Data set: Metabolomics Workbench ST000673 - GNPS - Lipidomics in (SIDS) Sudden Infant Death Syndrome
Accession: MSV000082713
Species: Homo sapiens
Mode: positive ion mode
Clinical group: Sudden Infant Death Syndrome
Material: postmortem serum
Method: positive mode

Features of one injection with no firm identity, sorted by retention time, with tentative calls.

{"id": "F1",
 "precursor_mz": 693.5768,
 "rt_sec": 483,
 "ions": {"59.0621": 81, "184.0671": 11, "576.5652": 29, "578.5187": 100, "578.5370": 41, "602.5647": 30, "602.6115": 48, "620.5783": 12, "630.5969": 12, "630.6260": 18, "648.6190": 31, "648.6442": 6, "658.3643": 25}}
Composition C41H77N2O6+; not identified further. Another ion of the same compound would help confirm this.

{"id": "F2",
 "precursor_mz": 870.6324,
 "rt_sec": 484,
 "ions": {"184.0750": [2, "C12H10NO+"], "687.5669": 4, "751.5748": 3, "783.5836": 1, "787.6688": 1, "809.6459": 2, "810.6523": 17, "811.5577": [16, "C47H81NaO7P+ (C3H9N lost)"], "812.6109": 12, "835.6467": 1, "870.6333": [100, "C50H90NNaO7P+ (precursor)"]}}
C50H90NNaO7P+; most likely C50H90NO7P as [M+Na]+. No structure assigned. Likely class: Glycerophospholipids.

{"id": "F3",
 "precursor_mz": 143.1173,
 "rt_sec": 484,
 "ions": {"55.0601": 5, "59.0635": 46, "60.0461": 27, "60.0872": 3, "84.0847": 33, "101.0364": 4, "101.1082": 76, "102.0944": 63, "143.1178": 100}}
Best ion formula, uncertain: C7H15N2O+. Another ion of the same compound would help confirm this.

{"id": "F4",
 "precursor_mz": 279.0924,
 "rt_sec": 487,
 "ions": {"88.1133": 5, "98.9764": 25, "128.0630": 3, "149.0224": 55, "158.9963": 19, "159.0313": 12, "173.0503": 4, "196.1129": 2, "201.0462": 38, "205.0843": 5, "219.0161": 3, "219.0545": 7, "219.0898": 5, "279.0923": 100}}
Composition C18H16OP+; not identified further.

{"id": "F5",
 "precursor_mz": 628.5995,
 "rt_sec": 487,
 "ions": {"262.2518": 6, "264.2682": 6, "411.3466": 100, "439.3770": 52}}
Composition C42H78NO2+; not identified further. This scan alone may not settle the call. Much of the strong signal is not assigned to this ion.

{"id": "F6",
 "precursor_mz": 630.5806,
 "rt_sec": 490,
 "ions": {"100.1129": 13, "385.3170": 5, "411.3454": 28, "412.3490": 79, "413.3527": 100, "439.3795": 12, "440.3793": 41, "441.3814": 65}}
Composition C39H77NNaO3+; not identified further. Another ion of the same compound would help confirm this. Much of the strong signal is not assigned to this ion.

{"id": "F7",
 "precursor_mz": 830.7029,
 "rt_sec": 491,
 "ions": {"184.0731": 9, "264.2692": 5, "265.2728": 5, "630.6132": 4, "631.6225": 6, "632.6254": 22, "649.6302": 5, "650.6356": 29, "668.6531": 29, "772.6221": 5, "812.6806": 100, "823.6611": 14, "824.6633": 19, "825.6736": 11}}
Composition C48H96NO9+; not identified further.

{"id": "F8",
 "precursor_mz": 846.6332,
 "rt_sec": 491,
 "ions": {"184.0730": 4, "641.5866": 1, "661.6047": 1, "663.5690": 3, "759.5733": [1, "C46H80O6P+ (C2H10NNaO lost)"], "787.5582": [17, "C45H81NaO7P+ (C3H9N lost)"], "787.6436": 1, "788.6115": 13, "788.6623": 6, "788.7051": 1, "811.6765": 2, "829.7055": 1, "846.6306": [100, "C48H90NNaO7P+ (precursor)"]}}
C48H90NNaO7P+; most likely C48H90NO7P as [M+Na]+. No structure assigned. Likely class: Glycerophospholipids.

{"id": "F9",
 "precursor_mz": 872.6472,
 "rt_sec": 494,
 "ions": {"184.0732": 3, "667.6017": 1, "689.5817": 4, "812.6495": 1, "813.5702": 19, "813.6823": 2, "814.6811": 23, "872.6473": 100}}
Composition C50H92NNaO7P+; not identified further.

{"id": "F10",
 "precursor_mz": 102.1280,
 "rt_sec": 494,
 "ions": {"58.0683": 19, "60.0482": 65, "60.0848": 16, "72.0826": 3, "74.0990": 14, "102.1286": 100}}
Best ion formula, uncertain: C6H16N+. Much of the strong signal is not assigned to this ion.

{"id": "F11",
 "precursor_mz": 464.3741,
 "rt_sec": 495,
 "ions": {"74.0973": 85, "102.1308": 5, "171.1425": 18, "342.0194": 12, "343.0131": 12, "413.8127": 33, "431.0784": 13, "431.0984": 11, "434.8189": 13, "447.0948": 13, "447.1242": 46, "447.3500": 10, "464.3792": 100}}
Mass differences fit NH3 to 447.3500. Fragments with one fitting formula: 74.0973 C4H12N+.

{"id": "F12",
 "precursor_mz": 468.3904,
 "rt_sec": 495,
 "ions": {"89.0623": 6, "133.0862": 11, "177.1104": 6, "239.1437": 3, "283.1751": [56, "C12H27O7+"], "451.3610": [19, "C24H51O7+ (NH3 lost)"], "468.3893": [100, "C24H54NO7+ (precursor)"]}}
[M+NH4]+ of C24H50O7; a weak lead is Hexaethylene glycol monododecyl ether, CCCCCCCCCCCCOCCOCCOCCOCCOCCOCCO or something close to it. Likely class: Organooxygen compounds.
Possible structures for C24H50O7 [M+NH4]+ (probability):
Hexaethylene glycol monododecyl ether, CCCCCCCCCCCCOCCOCCOCCOCCOCCOCCO (27%)
CCCCCCCCCCC(C)OCCOCCOCCOCCOCCOCCO (in silico) (4%)
CCCCCCCC(CCCC)OCCOCCOCCOCCOCCOCCO (3%)
other (66%)

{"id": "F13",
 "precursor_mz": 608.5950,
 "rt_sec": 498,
 "ions": {"236.2362": [38, "C16H30N+"], "254.2446": 8, "264.2668": [8, "C18H34N+"], "534.5245": [15, "C35H68NO2+ (C4H10O lost)"], "572.5667": 9, "590.5828": [100, "C39H76NO2+ (H2O lost)"], "591.5604": 8, "608.5865": 23}}
Tentatively the lipid Cer 39:1;O2 (C39H77NO3, [M+H]+). This scan alone may not settle the call.

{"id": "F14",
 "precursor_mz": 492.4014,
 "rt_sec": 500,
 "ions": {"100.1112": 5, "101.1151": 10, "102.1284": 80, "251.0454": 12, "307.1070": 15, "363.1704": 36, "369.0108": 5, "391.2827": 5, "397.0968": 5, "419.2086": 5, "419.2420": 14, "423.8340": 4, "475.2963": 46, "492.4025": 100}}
Fragments with one fitting formula: 102.1284 C6H16N+, 100.1112 C6H14N+.

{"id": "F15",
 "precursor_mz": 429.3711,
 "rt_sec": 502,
 "ions": {"57.0726": 1, "102.1268": 1, "109.1054": 2, "137.0970": [2, "C9H13O+"], "149.0967": [3, "C10H13O+"], "163.1127": [5, "C11H15O+"], "165.0911": [22, "C10H13O2+"], "173.1300": 2, "175.1122": [3, "C12H15O+"], "191.1056": [4, "C12H15O2+"], "191.1354": 2, "201.1267": [2, "C14H17O+"], "205.1223": [3, "C13H17O2+"], "219.1436": 2, "303.2303": [1, "C20H31O2+"], "317.2430": 3, "345.2818": 2, "359.2804": 1, "383.3330": [4, "C27H43O+ (C2H6O lost)"], "387.3599": [1, "C27H47O+ (C2H2O lost)"], "411.3803": 1, "429.3706": [100, "C29H49O2+ (precursor)"]}}
Composition C29H49O2+; not identified further. This scan alone may not settle the call.

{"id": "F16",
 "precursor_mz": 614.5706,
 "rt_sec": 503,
 "ions": {"313.2731": [15, "C19H37O3+"], "327.2900": [6, "C20H39O3+"], "341.3026": [17, "C21H41O3+"], "579.5335": [100, "C37H71O4+ (H2O + NH3 lost)"], "614.5690": [19, "C37H76NO5+ (precursor)"]}}
C37H76NO5+; most likely C37H72O5 as [M+NH4]+. No structure assigned. Likely class: Glycerolipids.

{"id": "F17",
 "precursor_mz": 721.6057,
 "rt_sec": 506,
 "ions": {"59.0625": 11, "74.0980": 5, "264.2678": [25, "C18H34N+"], "282.2775": [4, "C18H36NO+"], "580.5400": 10, "586.5906": [6, "C40H76NO+"], "604.6002": [93, "C40H78NO2+"], "622.6120": [24, "C40H80NO3+ (C3HNO3 lost)"], "630.6152": [30, "C42H80NO2+ (CHNO4 lost)"], "648.6273": 10, "721.6034": [100, "C43H81N2O6+ (precursor)"]}}
Best ion formula, uncertain: C43H81N2O6+. Another ion of the same compound would help confirm this.

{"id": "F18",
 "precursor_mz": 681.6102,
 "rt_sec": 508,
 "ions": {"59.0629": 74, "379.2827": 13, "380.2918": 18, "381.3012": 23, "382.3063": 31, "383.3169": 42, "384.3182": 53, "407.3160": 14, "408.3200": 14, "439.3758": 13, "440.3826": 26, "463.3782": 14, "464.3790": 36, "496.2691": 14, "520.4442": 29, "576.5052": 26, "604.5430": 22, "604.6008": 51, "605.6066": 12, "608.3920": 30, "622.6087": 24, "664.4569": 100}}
Best ion formula, uncertain: C41H81N2O5+. Another ion of the same compound would help confirm this.

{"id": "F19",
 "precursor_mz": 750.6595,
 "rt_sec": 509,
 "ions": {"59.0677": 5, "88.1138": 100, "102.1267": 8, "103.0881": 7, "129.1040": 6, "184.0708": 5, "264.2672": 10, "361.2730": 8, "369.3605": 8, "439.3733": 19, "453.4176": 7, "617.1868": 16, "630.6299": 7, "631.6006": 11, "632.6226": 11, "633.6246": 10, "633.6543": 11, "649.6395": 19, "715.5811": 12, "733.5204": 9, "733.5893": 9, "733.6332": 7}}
Best ion formula, uncertain: C46H88NO6+.

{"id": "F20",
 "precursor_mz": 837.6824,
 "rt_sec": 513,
 "ions": {"654.6132": 11, "778.6060": [23, "C44H86NNaO6P+ (C3H9N lost)"], "837.6769": [100, "C47H95N2NaO6P+ (precursor)"]}}
Lipid SM 42:1;O2 (C47H95N2O6P, [M+Na]+); chains and positions are not fixed.

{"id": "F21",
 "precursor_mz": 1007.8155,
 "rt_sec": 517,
 "ions": {"282.2772": [60, "C18H36NO+"], "310.3112": [24, "C20H40NO+"], "369.1541": 9, "369.1860": [25, "C26H25O2+"], "403.2409": 13, "611.5049": 10, "611.5330": 25, "661.5291": 13, "726.5138": [18, "C41H75O8P+•"], "778.6032": 18, "821.6970": 15, "837.6467": [8, "C48H90N2O7P+"], "837.6782": 46, "837.7144": 19, "842.5479": 8, "876.6793": [23, "C52H95NO7P+"], "922.6456": 9, "925.6683": 7, "925.6941": 13, "945.6631": 15, "947.6070": 8, "990.7814": [100, "C59H109NO8P+ (NH3 lost)"]}}
Best ion formula, uncertain: C59H112N2O8P+. Likely class: Glycerophospholipids.

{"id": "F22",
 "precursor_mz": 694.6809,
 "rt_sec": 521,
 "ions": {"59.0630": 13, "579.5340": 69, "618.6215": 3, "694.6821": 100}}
Likely inorganic or metal-containing ion.
